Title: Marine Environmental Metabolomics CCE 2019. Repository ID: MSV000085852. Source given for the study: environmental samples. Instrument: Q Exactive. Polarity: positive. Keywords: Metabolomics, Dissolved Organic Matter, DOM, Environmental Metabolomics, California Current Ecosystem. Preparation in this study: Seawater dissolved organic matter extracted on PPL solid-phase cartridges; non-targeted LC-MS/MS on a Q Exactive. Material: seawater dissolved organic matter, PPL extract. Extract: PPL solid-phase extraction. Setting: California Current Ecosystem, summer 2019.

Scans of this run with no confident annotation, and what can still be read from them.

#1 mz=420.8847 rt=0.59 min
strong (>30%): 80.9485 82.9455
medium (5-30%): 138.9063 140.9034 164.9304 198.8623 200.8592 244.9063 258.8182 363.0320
Likely inorganic or metal-containing ion.

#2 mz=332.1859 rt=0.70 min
strong (>30%): 332.1859 [C19H26NO4+ (precursor)]
weak (<5%): 164.1434 [C11H18N+ loss of C8H8O4] 205.0856 233.0806 251.0909 261.0749 279.0863 297.0963 314.1761 [C19H24NO3+ loss of H2O] 315.1040
Tentative composition C19H26NO4+.

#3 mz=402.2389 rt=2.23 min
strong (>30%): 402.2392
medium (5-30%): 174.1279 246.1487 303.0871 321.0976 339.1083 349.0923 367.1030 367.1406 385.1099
Fragments with one fitting formula: 174.1279 C12H16N+.

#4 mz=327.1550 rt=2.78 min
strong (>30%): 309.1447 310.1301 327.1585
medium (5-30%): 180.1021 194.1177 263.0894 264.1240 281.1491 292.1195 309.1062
Losses from the precursor: NH3 to 310.1301, H2O to 309.1447, H2O + NH3 to 292.1195. Ranked ion formulas (unconfirmed): C15H23N2O6+ 0.94. Top candidate: [M+H]+ of C15H22N2O6. If C15H23N2O6+: peaks explained: 310.1301 C15H20NO6+, 309.1447 C15H21N2O5+, 292.1195 C15H18NO5+, 264.1240 C14H18NO4+, 194.1177 C11H16NO2+, 180.1021 C10H14NO2+.

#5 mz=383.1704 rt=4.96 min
strong (>30%): 231.1006 241.1226 [C16H17O2+ loss of C3H10O6] 259.0969 287.1282 [C17H19O4+ loss of C2H8O4] 301.1437 [C18H21O4+ loss of CH6O4] 305.1025 [C16H17O6+ loss of C3H10O2] 348.1509 351.1149 365.1182 366.1604
The ion is C19H27O8+. This ion alone may not settle the call.

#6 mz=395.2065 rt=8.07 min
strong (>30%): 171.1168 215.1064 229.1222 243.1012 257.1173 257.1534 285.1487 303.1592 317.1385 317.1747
Likely formula C21H30O7 ([M+H]+, ion C21H31O7+).

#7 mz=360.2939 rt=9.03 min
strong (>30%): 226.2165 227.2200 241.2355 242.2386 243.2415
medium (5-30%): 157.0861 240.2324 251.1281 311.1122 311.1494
Fragments with one fitting formula: 157.0861 C8H13O3+.

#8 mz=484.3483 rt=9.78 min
strong (>30%): 89.0603 [C4H9O2+] 133.0861 [C6H13O3+] 151.0966 [C6H15O4+] 305.2686
medium (5-30%): 85.0289 [C4H5O2+] 85.1018 [C6H13+] 107.0704 [C4H11O3+] 375.1801 403.1728 435.2017
Tentatively CCCCCCCCCCCOCCOCCOCCOC1OC(CO)C(O)C(O)C1O or a related isomer (C23H46O9, [M+NH4]+). Class: Organooxygen compounds.
Chance of each structure for C23H46O9 [M+NH4]+: CCCCCCCCCCCOCCOCCOCCOC1OC(CO)C(O)C(O)C1O: 0.55; other: 0.45

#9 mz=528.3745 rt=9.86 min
strong (>30%): 89.0603 [C4H9O2+] 133.0861 [C6H13O3+] 195.1229 [C8H19O5+] 349.2950
medium (5-30%): 85.1018 [C6H13+] 107.0859 [C8H11+] 109.0652 [C7H9O+] 119.0858 [C9H11+] 151.0968 [C6H15O4+] 177.1124 [C8H17O4+]
Likely formula C25H50O10 ([M+NH4]+, ion C25H54NO10+).
Chance of each structure for C25H50O10 [M+NH4]+: CCCCCCCCCCCOCCOCCOCCOCCOC1OC(CO)C(O)C(O)C1O (in silico): 0.10; other: 0.90

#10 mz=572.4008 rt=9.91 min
strong (>30%): 89.0603 [C4H9O2+] 133.0861 [C6H13O3+] 393.3219 [C21H45O6+ loss of C6H13NO5]
medium (5-30%): 95.0499 [C6H7O+] 95.0861 [C7H11+] 107.0860 [C8H11+] 109.0653 [C7H9O+] 135.0811 [C9H11O+] 161.0965 [C11H13O+] 239.1491 [C10H23O6+]
Tentative composition C27H58NO11+. This spectrum alone may not be enough to confirm it.

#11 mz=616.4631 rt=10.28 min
strong (>30%): 89.0602 [C4H9O2+] 133.0862 [C6H13O3+]
medium (5-30%): 85.1019 [C6H13+] 95.0498 [C6H7O+] 105.0704 [C8H9+] 119.0856 [C9H11+] 133.1015 [C10H13+] 135.0808 [C9H11O+] 177.1127 [C8H17O4+] 184.0738 [C9H12O4+•]
Likely formula C30H62O11 ([M+NH4]+, ion C30H66NO11+).
Chance of each structure for C30H62O11 [M+NH4]+: CCCCCCCCCCOCCOCCOCCOCCOCCOCCOCCOCCOCCOCCO: 0.19; other: 0.81

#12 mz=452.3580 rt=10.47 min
strong (>30%): 89.0603 [C4H9O2+] 151.0966 [C6H15O4+] 305.2687
medium (5-30%): 85.1018 [C6H13+] 107.0707 [C4H11O3+] 107.0860 [C8H11+] 113.0600 [C6H9O2+] 133.0861 [C6H13O3+] 135.0806 [C9H11O+] 403.2106
Tentative composition C23H50NO7+. This spectrum alone may not be enough to confirm it.

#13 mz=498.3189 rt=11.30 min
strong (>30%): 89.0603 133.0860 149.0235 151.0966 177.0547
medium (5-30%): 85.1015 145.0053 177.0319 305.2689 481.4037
Fragments with one fitting formula: 149.0235 C8H5O3+, 133.0860 C6H13O3+, 89.0603 C4H9O2+, 85.1015 C6H13+. Ranked ion formulas (unconfirmed): C23H49NO8P+ 0.45.

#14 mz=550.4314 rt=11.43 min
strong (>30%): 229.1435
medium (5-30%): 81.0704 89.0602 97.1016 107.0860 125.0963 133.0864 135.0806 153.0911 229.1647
Fragments with one fitting formula: 135.0806 C9H11O+, 133.0864 C6H13O3+, 125.0963 C8H13O+, 107.0860 C8H11+, 97.1016 C7H13+, 89.0602 C4H9O2+, 81.0704 C6H9+.

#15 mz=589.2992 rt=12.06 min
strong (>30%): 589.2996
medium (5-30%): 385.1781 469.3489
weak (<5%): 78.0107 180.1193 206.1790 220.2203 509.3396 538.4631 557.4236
Unassigned.
